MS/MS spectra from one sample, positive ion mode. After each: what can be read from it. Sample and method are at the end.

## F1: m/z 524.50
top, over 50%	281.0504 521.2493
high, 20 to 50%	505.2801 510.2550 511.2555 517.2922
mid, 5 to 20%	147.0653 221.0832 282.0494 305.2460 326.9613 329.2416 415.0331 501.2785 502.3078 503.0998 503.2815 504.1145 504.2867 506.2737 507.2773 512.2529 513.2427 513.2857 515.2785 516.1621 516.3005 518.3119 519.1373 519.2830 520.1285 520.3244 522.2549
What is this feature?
Reads as siloxane background ion. A better scan would help confirm this. Retention time: 14.7 min.

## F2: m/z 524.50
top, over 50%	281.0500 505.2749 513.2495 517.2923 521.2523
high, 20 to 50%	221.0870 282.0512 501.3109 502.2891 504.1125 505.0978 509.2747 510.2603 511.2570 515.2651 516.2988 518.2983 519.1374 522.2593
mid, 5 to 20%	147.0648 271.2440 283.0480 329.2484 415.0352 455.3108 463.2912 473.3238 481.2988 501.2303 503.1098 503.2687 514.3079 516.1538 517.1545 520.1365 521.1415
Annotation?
Reads as siloxane background ion. A better scan would help confirm this. Retention time: 14.7 min.

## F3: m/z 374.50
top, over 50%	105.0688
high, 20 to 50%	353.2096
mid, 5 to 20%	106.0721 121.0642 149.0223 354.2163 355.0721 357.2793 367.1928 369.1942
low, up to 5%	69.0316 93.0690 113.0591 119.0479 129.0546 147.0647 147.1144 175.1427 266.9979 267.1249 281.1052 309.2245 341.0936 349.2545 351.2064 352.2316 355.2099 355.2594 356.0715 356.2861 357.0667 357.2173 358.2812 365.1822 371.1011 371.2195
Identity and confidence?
Reads as siloxane background ion. A better scan would help confirm this. Retention time: 14.6 min.

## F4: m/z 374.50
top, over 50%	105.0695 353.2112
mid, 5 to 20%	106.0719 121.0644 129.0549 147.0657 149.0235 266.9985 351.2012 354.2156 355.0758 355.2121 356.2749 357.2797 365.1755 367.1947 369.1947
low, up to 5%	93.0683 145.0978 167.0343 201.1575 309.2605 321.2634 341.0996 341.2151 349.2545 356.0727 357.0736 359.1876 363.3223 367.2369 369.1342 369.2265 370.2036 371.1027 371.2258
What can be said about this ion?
Reads as siloxane background ion. A better scan would help confirm this. Retention time: 14.7 min.

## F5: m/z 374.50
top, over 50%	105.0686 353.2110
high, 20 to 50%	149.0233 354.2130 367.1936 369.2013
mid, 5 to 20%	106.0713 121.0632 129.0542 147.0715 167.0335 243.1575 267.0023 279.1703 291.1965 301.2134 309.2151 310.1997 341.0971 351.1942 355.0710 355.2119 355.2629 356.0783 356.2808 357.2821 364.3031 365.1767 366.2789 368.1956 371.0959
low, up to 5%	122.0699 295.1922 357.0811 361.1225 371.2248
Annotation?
Reads as siloxane background ion. A better scan would help confirm this. Retention time: 14.7 min.

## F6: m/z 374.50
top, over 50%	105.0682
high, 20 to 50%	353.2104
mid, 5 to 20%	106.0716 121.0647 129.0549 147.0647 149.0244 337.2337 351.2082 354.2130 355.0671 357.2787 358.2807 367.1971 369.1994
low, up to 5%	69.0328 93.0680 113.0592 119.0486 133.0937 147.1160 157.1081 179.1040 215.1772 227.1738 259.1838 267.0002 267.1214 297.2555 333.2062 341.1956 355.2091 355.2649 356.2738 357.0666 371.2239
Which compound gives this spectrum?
Reads as siloxane background ion. A better scan would help confirm this. Retention time: 14.6 min.

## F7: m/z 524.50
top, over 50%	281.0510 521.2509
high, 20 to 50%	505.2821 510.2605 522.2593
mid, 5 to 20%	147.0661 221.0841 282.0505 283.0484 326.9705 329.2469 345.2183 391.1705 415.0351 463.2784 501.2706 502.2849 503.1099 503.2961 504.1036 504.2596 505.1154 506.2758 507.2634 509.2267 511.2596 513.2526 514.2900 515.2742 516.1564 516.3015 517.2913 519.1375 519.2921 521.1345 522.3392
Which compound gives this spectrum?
Reads as siloxane background ion. A better scan would help confirm this. Retention time: 14.6 min.

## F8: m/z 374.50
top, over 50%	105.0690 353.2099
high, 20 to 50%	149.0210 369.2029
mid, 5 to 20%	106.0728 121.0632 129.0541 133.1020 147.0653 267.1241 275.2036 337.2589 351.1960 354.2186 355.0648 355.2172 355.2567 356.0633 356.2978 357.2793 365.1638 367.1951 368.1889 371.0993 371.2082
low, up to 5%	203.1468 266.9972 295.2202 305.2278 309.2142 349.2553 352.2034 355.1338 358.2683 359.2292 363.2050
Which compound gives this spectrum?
Reads as siloxane background ion. A better scan would help confirm this. Retention time: 14.7 min.

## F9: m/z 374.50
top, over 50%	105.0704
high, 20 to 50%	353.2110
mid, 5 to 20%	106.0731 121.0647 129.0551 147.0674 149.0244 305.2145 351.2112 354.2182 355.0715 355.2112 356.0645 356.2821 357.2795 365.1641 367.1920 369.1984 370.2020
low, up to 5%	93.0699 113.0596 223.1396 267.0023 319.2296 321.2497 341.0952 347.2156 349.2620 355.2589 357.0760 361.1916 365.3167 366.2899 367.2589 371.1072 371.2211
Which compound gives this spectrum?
Reads as siloxane background ion. A better scan would help confirm this. Retention time: 14.7 min.

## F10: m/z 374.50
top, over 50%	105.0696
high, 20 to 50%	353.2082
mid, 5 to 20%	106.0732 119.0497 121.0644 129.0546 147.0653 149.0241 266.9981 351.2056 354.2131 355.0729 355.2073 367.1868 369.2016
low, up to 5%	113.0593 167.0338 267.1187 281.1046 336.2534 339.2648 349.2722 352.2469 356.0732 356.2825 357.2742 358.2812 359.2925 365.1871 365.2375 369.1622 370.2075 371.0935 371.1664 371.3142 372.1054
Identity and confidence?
Reads as siloxane background ion. A better scan would help confirm this. Retention time: 14.7 min.

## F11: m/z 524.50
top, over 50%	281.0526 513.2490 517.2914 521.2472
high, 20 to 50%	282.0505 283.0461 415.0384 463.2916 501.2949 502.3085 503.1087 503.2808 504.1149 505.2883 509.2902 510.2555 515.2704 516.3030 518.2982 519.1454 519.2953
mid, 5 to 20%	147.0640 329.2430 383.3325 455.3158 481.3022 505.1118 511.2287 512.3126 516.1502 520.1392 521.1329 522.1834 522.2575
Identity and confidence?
Reads as siloxane background ion. A better scan would help confirm this. Retention time: 14.7 min.

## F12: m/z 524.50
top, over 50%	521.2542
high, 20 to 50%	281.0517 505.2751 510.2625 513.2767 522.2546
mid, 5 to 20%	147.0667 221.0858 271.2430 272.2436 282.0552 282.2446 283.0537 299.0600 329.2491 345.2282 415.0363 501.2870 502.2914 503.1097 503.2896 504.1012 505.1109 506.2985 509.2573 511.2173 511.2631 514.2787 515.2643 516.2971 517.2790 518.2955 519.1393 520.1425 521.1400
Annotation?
Reads as siloxane background ion. A better scan would help confirm this. Retention time: 14.6 min.

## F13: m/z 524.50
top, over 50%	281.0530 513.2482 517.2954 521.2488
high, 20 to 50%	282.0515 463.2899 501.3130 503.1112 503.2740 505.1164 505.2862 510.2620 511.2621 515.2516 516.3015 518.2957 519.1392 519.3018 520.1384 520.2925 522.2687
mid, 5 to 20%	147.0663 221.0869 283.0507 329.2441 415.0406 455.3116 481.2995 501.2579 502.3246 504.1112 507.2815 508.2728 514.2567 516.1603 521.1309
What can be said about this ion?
Reads as siloxane background ion. A better scan would help confirm this. Retention time: 14.7 min.

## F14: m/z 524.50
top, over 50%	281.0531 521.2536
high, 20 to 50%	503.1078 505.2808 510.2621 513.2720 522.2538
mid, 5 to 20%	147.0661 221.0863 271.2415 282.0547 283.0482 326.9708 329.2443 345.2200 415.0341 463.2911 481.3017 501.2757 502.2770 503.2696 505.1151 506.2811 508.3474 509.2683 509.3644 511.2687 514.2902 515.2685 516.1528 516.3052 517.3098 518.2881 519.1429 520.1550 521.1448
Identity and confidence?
Reads as siloxane background ion. A better scan would help confirm this. Retention time: 14.6 min.

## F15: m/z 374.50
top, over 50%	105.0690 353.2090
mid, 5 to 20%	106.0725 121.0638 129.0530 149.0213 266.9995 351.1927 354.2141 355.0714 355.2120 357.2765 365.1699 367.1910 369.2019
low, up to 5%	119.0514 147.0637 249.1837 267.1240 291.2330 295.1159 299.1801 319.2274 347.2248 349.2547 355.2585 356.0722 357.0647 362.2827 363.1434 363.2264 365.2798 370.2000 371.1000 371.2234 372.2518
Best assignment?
Reads as siloxane background ion. A better scan would help confirm this. Retention time: 14.7 min.

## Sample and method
Sample origin: Homo sapiens
Instrument: TripleTOF 5600+
This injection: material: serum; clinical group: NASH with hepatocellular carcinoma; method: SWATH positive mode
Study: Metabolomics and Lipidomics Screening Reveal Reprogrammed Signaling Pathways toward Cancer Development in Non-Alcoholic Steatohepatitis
Tags: NASH, HCC, Cancer, Metabolomics
